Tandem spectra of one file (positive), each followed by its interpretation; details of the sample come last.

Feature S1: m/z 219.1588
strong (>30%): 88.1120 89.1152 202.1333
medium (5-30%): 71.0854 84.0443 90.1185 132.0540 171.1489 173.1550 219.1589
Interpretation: Mass differences fit NH3 to 202.1333. By mass alone: 171.1489 C9H19N2O+, 88.1120 C5H14N+, 71.0854 C5H11+. RT 225 s.

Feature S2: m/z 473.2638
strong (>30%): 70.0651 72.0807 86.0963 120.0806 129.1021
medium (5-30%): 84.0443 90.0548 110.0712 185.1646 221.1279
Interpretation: Formula candidates: C26H37N2O6+ (90% of fragment height). By mass alone: 129.1021 C6H13N2O+, 120.0806 C8H10N+, 110.0712 C5H8N3+, 90.0548 C3H8NO2+, 86.0963 C5H12N+, 84.0443 C4H6NO+, 72.0807 C4H10N+, 70.0651 C4H8N+. Possible markers: 120.0806 (phenylalanine immonium), 110.0712 (histidine immonium), 86.0963 (leucine or isoleucine immonium). RT 259 s.

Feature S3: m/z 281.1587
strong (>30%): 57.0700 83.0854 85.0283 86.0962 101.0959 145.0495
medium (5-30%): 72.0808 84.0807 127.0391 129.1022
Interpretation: Mass differences fit C6H12O6 to 101.0959. By mass alone: 129.1022 C6H13N2O+, 101.0959 C6H13O+, 86.0962 C5H12N+, 85.0283 C4H5O2+, 84.0807 C5H10N+, 83.0854 C6H11+, 72.0808 C4H10N+, 57.0700 C4H9+. Possible markers: 86.0962 (leucine or isoleucine immonium), 84.0807 (lysine or pipecolate immonium). RT 194 s.

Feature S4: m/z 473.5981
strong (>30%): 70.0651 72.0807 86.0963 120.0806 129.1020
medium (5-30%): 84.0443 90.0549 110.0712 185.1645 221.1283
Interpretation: By mass alone: 129.1020 C6H13N2O+, 120.0806 C8H10N+, 110.0712 C5H8N3+, 90.0549 C3H8NO2+, 86.0963 C5H12N+, 84.0443 C4H6NO+, 72.0807 C4H10N+, 70.0651 C4H8N+. Possible markers: 120.0806 (phenylalanine immonium), 110.0712 (histidine immonium), 86.0963 (leucine or isoleucine immonium). RT 259 s.

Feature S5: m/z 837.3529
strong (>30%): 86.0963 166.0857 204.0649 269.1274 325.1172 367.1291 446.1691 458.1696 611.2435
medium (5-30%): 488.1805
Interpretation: Ion formula probably C42H53N4O14+. RT 384 s.
Annotated peaks: 86.0963 C5H12N+ | 166.0857 C9H12NO2+ | 204.0649 C11H10NO3+ | 269.1274 C16H17N2O2+ | 325.1172 C18H17N2O4+ | 446.1691 C25H24N3O5+ | 458.1696 C26H24N3O5+ | 488.1805 C27H26N3O6+

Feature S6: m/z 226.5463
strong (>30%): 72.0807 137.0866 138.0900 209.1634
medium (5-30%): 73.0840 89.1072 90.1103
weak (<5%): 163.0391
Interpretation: Unassigned. RT 219 s.

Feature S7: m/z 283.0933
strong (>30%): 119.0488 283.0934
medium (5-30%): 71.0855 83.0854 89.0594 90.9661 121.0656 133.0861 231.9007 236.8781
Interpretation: Formula candidates: C10H20O7P+ (60% of fragment height); C15H16NaO4+ (60% of fragment height). The first would be C10H19O7P as [M+H]+. If C10H20O7P+: fragment formulas: 133.0861 C6H13O3+, 121.0656 C8H9O+, 119.0488 C8H7O+, 89.0594 C4H9O2+, 83.0854 C6H11+, 71.0855 C5H11+. RT 533 s.

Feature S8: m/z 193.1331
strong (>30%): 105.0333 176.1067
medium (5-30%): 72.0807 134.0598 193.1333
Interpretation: Tentatively Aminobutyl benzamide, NCCCCNC(=O)c1ccccc1 (C11H16N2O, [M+H]+). RT 182 s.
Possible structures for C11H16N2O [M+H]+ (probability): Aminobutyl benzamide, NCCCCNC(=O)c1ccccc1 68% | other 32%
Annotated peaks: 72.0807 C4H10N+ loss of C7H7NO | 105.0333 C7H5O+ loss of C4H12N2 | 134.0598 C8H8NO+ loss of C3H9N | 176.1067 C11H14NO+ loss of NH3 | 193.1333 C11H17N2O+ precursor

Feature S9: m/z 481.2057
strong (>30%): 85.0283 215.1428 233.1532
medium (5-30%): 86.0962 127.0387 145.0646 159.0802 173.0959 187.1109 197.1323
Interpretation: By mass alone: 127.0387 C6H7O3+, 86.0962 C5H12N+, 85.0283 C4H5O2+. Possible markers: 86.0962 (leucine or isoleucine immonium). RT 316 s.

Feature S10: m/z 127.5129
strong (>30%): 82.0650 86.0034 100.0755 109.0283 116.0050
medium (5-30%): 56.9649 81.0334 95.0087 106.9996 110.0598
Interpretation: Unassigned. RT 70 s.

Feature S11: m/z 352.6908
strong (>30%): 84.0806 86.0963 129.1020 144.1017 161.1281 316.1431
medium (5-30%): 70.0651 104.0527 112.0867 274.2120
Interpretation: By mass alone: 144.1017 C7H14NO2+, 129.1020 C6H13N2O+, 112.0867 C5H10N3+, 86.0963 C5H12N+, 84.0806 C5H10N+, 70.0651 C4H8N+. Possible markers: 86.0963 (leucine or isoleucine immonium), 84.0806 (lysine or pipecolate immonium), 70.0651 (proline immonium). RT 240 s.

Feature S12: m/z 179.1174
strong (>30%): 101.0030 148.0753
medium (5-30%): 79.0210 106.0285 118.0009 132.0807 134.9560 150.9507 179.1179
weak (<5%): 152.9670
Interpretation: Ion formula probably C10H15N2O+. RT 76 s.

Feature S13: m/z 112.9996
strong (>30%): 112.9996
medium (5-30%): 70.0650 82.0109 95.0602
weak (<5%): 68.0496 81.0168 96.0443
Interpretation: No confident match or formula. RT 56 s.

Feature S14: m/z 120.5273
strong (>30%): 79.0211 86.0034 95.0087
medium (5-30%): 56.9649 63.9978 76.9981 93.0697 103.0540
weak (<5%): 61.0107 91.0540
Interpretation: No confident match or formula. RT 90 s.

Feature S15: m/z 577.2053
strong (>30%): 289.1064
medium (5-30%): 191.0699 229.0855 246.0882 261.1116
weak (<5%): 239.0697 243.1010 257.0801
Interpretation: Ion formula probably C32H33O10+. RT 516 s.
Annotated peaks: 191.0699 C11H11O3+ | 229.0855 C14H13O3+ | 243.1010 C15H15O3+ | 257.0801 C15H13O4+ | 261.1116 C15H17O4+ | 289.1064 C16H17O5+

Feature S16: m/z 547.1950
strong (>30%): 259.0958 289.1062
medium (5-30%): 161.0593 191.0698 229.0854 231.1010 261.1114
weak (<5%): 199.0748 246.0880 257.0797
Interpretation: Formula candidates: C31H31O9+ (100% of fragment height). The first would be C31H30O9 as [M+H]+. If C31H31O9+: fragment formulas: 289.1062 C16H17O5+, 261.1114 C15H17O4+, 259.0958 C15H15O4+, 231.1010 C14H15O3+, 229.0854 C14H13O3+, 199.0748 C13H11O2+, 191.0698 C11H11O3+, 161.0593 C10H9O2+. RT 550 s.

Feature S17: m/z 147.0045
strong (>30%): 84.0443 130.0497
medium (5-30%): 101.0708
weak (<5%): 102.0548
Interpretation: No confident match or formula. RT 74 s.

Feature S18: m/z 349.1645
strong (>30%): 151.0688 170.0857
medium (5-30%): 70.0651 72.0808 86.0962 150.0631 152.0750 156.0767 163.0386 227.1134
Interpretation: By mass alone: 156.0767 C6H10N3O2+, 86.0962 C5H12N+, 72.0808 C4H10N+, 70.0651 C4H8N+. Possible markers: 70.0651 (proline immonium). RT 233 s.

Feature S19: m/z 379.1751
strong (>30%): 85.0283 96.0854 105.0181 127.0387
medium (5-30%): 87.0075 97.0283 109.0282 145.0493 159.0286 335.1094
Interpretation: By mass alone: 159.0286 C6H7O5+, 145.0493 C6H9O4+, 127.0387 C6H7O3+, 109.0282 C6H5O2+, 105.0181 C3H5O4+, 97.0283 C5H5O2+, 87.0075 C3H3O3+, 85.0283 C4H5O2+. RT 293 s.

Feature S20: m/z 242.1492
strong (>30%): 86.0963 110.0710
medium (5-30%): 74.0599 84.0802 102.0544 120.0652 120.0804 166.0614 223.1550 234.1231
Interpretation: Ion formula probably C11H20N3O3+. This spectrum alone may not be enough to confirm it. RT 206 s.
Possible structures for C11H19N3O3 [M+H]+ (probability): CC(C)CC(NC(=O)C1CCC(N)=N1)C(=O)O (in silico) 7% | CCC(C)C(NC(=O)C1CCC(N)=N1)C(=O)O (in silico) 7% | other 86%
Annotated peaks: 74.0599 C3H8NO+ loss of C8H12N2O2 | 84.0802 C5H10N+ loss of C6H10N2O3 | 86.0963 C5H12N+ loss of C6H8N2O3 | 102.0544 C4H8NO2+ loss of C7H12N2O | 110.0710 C5H8N3+ loss of C6H12O3 | 120.0652 C4H10NO3+ loss of C7H10N2 | 120.0804 C8H10N+ loss of C3H10N2O3

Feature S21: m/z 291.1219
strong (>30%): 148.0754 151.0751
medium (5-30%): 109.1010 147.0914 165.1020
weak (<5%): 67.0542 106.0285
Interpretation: By mass alone: 165.1020 C9H13N2O+, 151.0751 C9H11O2+, 147.0914 C9H11N2+, 109.1010 C8H13+. RT 481 s.

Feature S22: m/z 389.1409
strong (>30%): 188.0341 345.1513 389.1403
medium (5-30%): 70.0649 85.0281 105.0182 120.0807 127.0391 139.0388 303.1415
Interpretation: Mass differences fit CO2 to 345.1513, C3H2O3 to 303.1415. By mass alone: 139.0388 C7H7O3+, 127.0391 C6H7O3+, 120.0807 C8H10N+, 105.0182 C3H5O4+, 85.0281 C4H5O2+, 70.0649 C4H8N+. Possible markers: 120.0807 (phenylalanine immonium). RT 305 s.

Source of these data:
Species: Nicotiana benthamiana
Instrument: Q Exactive
Preparation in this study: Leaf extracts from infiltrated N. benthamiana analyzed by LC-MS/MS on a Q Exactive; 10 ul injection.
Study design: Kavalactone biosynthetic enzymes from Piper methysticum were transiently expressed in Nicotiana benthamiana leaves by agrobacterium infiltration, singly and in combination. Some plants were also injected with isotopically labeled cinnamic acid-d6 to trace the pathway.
Treatment: cinnamic acid-d6 injection
Genotype: expressing PmSPS1, PmSPS2 and PmOMT4
Material: leaf
Project: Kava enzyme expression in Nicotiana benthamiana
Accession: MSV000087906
